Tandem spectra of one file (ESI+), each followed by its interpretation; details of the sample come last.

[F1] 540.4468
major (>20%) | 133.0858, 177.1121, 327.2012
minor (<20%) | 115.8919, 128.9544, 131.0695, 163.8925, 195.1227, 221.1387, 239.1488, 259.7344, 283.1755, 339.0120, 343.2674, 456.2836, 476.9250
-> Tentatively CCCCCCCCCCCCCCOCCOCCOCCOCCOCCOCCOCCO or a related isomer (C28H58O8, [M+NH4]+). tR 1331 s.
Ranked candidates for C28H58O8 [M+NH4]+: CCCCCCCCCCCCCCOCCOCCOCCOCCOCCOCCOCCO (0.51); CCCCCCCCCCCCC(C)OCCOCCOCCOCCOCCOCCOCCO (in silico) (0.03); not listed (0.46)
Fragment ions: m/z 327.2012 C14H31O8+; m/z 283.1755 C12H27O7+; m/z 239.1488 C10H23O6+

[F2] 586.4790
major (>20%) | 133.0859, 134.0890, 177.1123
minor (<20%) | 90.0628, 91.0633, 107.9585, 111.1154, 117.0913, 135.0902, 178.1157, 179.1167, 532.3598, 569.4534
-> Low-mass fragments fit 133.0859 C6H13O3+, 117.0913 C6H13O2+. Commonly read as 133.0859 (polyethylene glycol unit), though other structures fit. No formula scored well. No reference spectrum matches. tR 1357 s.

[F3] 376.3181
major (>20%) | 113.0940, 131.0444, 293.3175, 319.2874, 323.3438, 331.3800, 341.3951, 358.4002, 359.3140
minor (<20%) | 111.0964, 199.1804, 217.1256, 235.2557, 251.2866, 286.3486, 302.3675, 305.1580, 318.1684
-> Ion formula C22H43NNaO2+; adduct and structure open. Another ion of the same compound would help confirm this. tR 1393 s.

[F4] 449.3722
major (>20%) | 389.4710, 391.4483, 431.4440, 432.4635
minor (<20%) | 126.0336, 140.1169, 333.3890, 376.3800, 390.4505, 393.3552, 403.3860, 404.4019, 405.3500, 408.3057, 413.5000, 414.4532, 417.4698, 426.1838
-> Ion formula probably C25H50N2NaO3+. A better scan would help confirm this. Some main peaks are unassigned, so the spectrum may be mixed. tR 1409 s.

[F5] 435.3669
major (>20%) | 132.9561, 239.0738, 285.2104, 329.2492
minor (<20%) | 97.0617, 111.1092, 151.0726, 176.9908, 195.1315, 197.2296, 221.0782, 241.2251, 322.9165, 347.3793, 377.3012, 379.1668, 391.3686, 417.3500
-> Ion formula C24H51O6+; adduct and structure open. A better scan would help confirm this. Some main peaks are unassigned, so the spectrum may be mixed. tR 1424 s.

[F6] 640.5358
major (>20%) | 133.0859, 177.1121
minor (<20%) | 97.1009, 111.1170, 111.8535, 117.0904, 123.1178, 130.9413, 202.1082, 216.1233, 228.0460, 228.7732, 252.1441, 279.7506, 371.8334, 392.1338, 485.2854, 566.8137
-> Tentatively CCCCCCCCCCCCCCCCCCOCCOCCOCCOCCOCCOCCOCCOCCO or a related isomer (C34H70O9, [M+NH4]+). tR 1470 s.
Ranked candidates for C34H70O9 [M+NH4]+: CCCCCCCCCCCCCCCCCCOCCOCCOCCOCCOCCOCCOCCOCCO (0.38); not listed (0.62)
Fragment ions: m/z 216.1233 C10H18NO4+; m/z 117.0904 C6H13O2+; m/z 111.1170 C8H15+; m/z 97.1009 C7H13+

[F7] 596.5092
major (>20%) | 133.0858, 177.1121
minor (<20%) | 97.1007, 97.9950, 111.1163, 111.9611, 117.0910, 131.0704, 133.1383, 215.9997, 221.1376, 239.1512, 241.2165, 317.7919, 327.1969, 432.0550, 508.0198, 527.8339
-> Tentatively CCCCCCCCCCCCCCCCCCOCCOCCOCCOCCOCCOCCOCCO or a related isomer (C32H66O8, [M+NH4]+). tR 1477 s.
Ranked candidates for C32H66O8 [M+NH4]+: CCCCCCCCCCCCCCCCCCOCCOCCOCCOCCOCCOCCOCCO (0.39); not listed (0.61)
Fragment ions: m/z 241.2165 C15H29O2+; m/z 117.0910 C6H13O2+; m/z 111.1163 C8H15+; m/z 97.1007 C7H13+

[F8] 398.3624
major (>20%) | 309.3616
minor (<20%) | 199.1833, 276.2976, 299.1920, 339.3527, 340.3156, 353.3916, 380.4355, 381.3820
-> Ion formula probably C24H48NO3+. tR 1517 s.

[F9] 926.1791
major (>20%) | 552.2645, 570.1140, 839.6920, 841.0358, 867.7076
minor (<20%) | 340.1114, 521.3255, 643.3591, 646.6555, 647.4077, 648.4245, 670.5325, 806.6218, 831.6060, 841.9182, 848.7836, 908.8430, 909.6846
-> Ion formula probably C28H47N7O20P3S+. tR 1534 s.

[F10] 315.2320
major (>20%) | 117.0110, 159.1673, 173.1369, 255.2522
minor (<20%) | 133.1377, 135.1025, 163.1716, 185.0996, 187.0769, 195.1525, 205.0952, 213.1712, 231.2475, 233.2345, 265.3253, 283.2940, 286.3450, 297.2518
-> Ion formula C21H31O2+; adduct and structure open. A better scan would help confirm this. Some main peaks are unassigned, so the spectrum may be mixed. tR 1538 s.

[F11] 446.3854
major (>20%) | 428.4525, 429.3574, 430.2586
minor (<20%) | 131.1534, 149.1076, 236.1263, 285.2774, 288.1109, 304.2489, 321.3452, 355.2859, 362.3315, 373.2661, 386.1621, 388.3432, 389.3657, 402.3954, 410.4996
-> Low-mass fragments fit 149.1076 C9H13N2+, 131.1534 C7H19N2+. No formula scored well. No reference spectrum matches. tR 1580 s.

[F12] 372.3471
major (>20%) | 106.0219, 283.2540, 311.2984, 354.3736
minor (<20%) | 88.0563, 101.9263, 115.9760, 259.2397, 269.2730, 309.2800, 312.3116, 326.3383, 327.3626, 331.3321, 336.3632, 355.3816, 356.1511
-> Ion formula probably C22H46NO3+. Some main peaks are unassigned, so the spectrum may be mixed. tR 1599 s.

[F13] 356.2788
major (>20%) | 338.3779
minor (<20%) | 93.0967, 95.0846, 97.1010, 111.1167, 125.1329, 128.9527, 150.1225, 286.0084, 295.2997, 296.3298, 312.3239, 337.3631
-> Low-mass fragments fit 125.1329 C9H17+, 111.1167 C8H15+, 97.1010 C7H13+. No formula scored well. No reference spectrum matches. tR 1762 s.

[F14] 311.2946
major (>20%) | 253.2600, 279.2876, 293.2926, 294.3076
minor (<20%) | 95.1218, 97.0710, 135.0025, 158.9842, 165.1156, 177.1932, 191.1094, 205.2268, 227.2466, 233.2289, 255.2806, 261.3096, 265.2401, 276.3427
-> Ion formula probably C20H39O2+. Some main peaks are unassigned, so the spectrum may be mixed. tR 1771 s.

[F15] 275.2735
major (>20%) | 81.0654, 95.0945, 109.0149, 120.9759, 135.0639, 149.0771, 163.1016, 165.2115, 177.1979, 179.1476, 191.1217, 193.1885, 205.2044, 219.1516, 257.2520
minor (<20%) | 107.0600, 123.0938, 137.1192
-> Ion formula C20H35+; adduct and structure open. A better scan would help confirm this. Some main peaks are unassigned, so the spectrum may be mixed. tR 1802 s.

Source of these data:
Sample origin: Homo sapiens
MS platform: LTQ Orbitrap Velos
Preparation in this study: MPLEx chloroform/methanol extraction of cells; lipid (organic) phase dried and analysed by LC-MS/MS on an LTQ Orbitrap Velos, HSS T3 column, positive mode.
Method: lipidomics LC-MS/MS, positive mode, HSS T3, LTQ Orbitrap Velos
Treatment: mock infection (no virus)
Time: 12 h
Material: primary lung fibroblasts
Study: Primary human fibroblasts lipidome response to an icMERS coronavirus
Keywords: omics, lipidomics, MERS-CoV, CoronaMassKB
